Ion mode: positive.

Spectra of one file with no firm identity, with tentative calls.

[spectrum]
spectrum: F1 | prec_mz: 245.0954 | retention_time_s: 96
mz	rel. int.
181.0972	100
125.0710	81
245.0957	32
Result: C10H17N2O3S+; most likely C10H16N2O3S as [M+H]+. No structure assigned. (p = 0.97).
Assigned peaks: 245.0957 C10H17N2O3S+ (precursor); 181.0972 C9H13N2O2+ loss of CH4OS; 125.0710 C6H9N2O+
Possible structures for C10H16N2O3S [M+H]+ (probability): Cyclo(L-Pro-OMet), C[S+]([O-])CCC1NC(=O)C2CCCN2C1=O: 0.22; other: 0.78

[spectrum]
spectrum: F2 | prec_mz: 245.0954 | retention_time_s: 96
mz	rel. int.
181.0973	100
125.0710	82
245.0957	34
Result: C10H17N2O3S+; most likely C10H16N2O3S as [M+H]+. No structure assigned. (p = 0.97).
Assigned peaks: 245.0957 C10H17N2O3S+ (precursor); 181.0973 C9H13N2O2+ loss of CH4OS; 125.0710 C6H9N2O+
Possible structures for C10H16N2O3S [M+H]+ (probability): Cyclo(L-Pro-OMet), C[S+]([O-])CCC1NC(=O)C2CCCN2C1=O: 0.22; other: 0.78

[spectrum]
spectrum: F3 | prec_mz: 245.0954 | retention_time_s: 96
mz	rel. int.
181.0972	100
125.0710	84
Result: C10H17N2O3S+; most likely C10H16N2O3S as [M+H]+. No structure assigned. (p = 0.97).
Assigned peaks: 181.0972 C9H13N2O2+ loss of CH4OS; 125.0710 C6H9N2O+
Possible structures for C10H16N2O3S [M+H]+ (probability): Cyclo(L-Pro-OMet), C[S+]([O-])CCC1NC(=O)C2CCCN2C1=O: 0.22; other: 0.78

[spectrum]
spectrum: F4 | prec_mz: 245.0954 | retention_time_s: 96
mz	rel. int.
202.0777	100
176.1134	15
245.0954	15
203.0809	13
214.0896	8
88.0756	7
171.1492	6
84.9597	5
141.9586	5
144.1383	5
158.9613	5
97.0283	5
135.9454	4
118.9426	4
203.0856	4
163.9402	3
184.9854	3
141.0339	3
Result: C10H17N2O3S+; most likely C10H16N2O3S as [M+H]+. No structure assigned. This scan alone may not settle the call. (p = 0.93).
Assigned peaks: 245.0954 C10H17N2O3S+ (precursor); 97.0283 C5H5O2+; 88.0756 C4H10NO+
Possible structures for C10H16N2O3S [M+H]+ (probability): Cyclo(L-Pro-OMet), C[S+]([O-])CCC1NC(=O)C2CCCN2C1=O: 0.26; other: 0.74

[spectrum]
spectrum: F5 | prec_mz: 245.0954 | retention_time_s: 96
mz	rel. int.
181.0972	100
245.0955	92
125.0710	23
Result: C10H17N2O3S+; most likely C10H16N2O3S as [M+H]+. No structure assigned. (p = 0.96).
Assigned peaks: 245.0955 C10H17N2O3S+ (precursor); 181.0972 C9H13N2O2+ loss of CH4OS; 125.0710 C6H9N2O+
Possible structures for C10H16N2O3S [M+H]+ (probability): Cyclo(L-Pro-OMet), C[S+]([O-])CCC1NC(=O)C2CCCN2C1=O: 0.41; other: 0.59

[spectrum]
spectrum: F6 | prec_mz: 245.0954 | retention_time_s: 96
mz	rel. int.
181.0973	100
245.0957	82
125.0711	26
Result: C10H17N2O3S+; most likely C10H16N2O3S as [M+H]+. No structure assigned. (p = 0.97).
Assigned peaks: 245.0957 C10H17N2O3S+ (precursor); 181.0973 C9H13N2O2+ loss of CH4OS; 125.0711 C6H9N2O+
Possible structures for C10H16N2O3S [M+H]+ (probability): Cyclo(L-Pro-OMet), C[S+]([O-])CCC1NC(=O)C2CCCN2C1=O: 0.22; other: 0.78

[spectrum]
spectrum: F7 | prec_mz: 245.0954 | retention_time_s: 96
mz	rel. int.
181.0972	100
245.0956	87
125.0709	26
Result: C10H17N2O3S+; most likely C10H16N2O3S as [M+H]+. No structure assigned. (p = 0.97).
Assigned peaks: 245.0956 C10H17N2O3S+ (precursor); 181.0972 C9H13N2O2+ loss of CH4OS; 125.0709 C6H9N2O+
Possible structures for C10H16N2O3S [M+H]+ (probability): Cyclo(L-Pro-OMet), C[S+]([O-])CCC1NC(=O)C2CCCN2C1=O: 0.22; other: 0.78

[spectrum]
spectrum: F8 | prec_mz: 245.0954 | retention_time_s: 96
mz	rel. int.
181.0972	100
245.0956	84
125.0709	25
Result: C10H17N2O3S+; most likely C10H16N2O3S as [M+H]+. No structure assigned. (p = 0.97).
Assigned peaks: 245.0956 C10H17N2O3S+ (precursor); 181.0972 C9H13N2O2+ loss of CH4OS; 125.0709 C6H9N2O+
Possible structures for C10H16N2O3S [M+H]+ (probability): Cyclo(L-Pro-OMet), C[S+]([O-])CCC1NC(=O)C2CCCN2C1=O: 0.22; other: 0.78

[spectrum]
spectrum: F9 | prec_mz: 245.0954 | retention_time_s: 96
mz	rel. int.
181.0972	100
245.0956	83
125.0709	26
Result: C10H17N2O3S+; most likely C10H16N2O3S as [M+H]+. No structure assigned. (p = 0.97).
Assigned peaks: 245.0956 C10H17N2O3S+ (precursor); 181.0972 C9H13N2O2+ loss of CH4OS; 125.0709 C6H9N2O+
Possible structures for C10H16N2O3S [M+H]+ (probability): Cyclo(L-Pro-OMet), C[S+]([O-])CCC1NC(=O)C2CCCN2C1=O: 0.22; other: 0.78

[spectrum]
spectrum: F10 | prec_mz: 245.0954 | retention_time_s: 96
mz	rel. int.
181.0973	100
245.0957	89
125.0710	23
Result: C10H17N2O3S+; most likely C10H16N2O3S as [M+H]+. No structure assigned. (p = 0.96).
Assigned peaks: 245.0957 C10H17N2O3S+ (precursor); 181.0973 C9H13N2O2+ loss of CH4OS; 125.0710 C6H9N2O+
Possible structures for C10H16N2O3S [M+H]+ (probability): Cyclo(L-Pro-OMet), C[S+]([O-])CCC1NC(=O)C2CCCN2C1=O: 0.41; other: 0.59

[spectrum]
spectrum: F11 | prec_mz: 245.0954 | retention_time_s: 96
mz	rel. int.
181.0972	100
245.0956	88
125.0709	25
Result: C10H17N2O3S+; most likely C10H16N2O3S as [M+H]+. No structure assigned. (p = 0.97).
Assigned peaks: 245.0956 C10H17N2O3S+ (precursor); 181.0972 C9H13N2O2+ loss of CH4OS; 125.0709 C6H9N2O+
Possible structures for C10H16N2O3S [M+H]+ (probability): Cyclo(L-Pro-OMet), C[S+]([O-])CCC1NC(=O)C2CCCN2C1=O: 0.22; other: 0.78

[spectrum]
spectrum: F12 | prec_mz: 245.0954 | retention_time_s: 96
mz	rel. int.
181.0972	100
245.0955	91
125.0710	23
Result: C10H17N2O3S+; most likely C10H16N2O3S as [M+H]+. No structure assigned. (p = 0.96).
Assigned peaks: 245.0955 C10H17N2O3S+ (precursor); 181.0972 C9H13N2O2+ loss of CH4OS; 125.0710 C6H9N2O+
Possible structures for C10H16N2O3S [M+H]+ (probability): Cyclo(L-Pro-OMet), C[S+]([O-])CCC1NC(=O)C2CCCN2C1=O: 0.41; other: 0.59

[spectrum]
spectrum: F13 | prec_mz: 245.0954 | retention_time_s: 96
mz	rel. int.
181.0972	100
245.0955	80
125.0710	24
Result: C10H17N2O3S+; most likely C10H16N2O3S as [M+H]+. No structure assigned. (p = 0.97).
Assigned peaks: 245.0955 C10H17N2O3S+ (precursor); 181.0972 C9H13N2O2+ loss of CH4OS; 125.0710 C6H9N2O+
Possible structures for C10H16N2O3S [M+H]+ (probability): Cyclo(L-Pro-OMet), C[S+]([O-])CCC1NC(=O)C2CCCN2C1=O: 0.22; other: 0.78

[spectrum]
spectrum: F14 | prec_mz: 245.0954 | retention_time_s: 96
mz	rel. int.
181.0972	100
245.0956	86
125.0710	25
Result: C10H17N2O3S+; most likely C10H16N2O3S as [M+H]+. No structure assigned. (p = 0.97).
Assigned peaks: 245.0956 C10H17N2O3S+ (precursor); 181.0972 C9H13N2O2+ loss of CH4OS; 125.0710 C6H9N2O+
Possible structures for C10H16N2O3S [M+H]+ (probability): Cyclo(L-Pro-OMet), C[S+]([O-])CCC1NC(=O)C2CCCN2C1=O: 0.22; other: 0.78

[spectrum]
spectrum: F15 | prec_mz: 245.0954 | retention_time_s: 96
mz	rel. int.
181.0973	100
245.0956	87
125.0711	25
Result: C10H17N2O3S+; most likely C10H16N2O3S as [M+H]+. No structure assigned. (p = 0.97).
Assigned peaks: 245.0956 C10H17N2O3S+ (precursor); 181.0973 C9H13N2O2+ loss of CH4OS; 125.0711 C6H9N2O+
Possible structures for C10H16N2O3S [M+H]+ (probability): Cyclo(L-Pro-OMet), C[S+]([O-])CCC1NC(=O)C2CCCN2C1=O: 0.22; other: 0.78
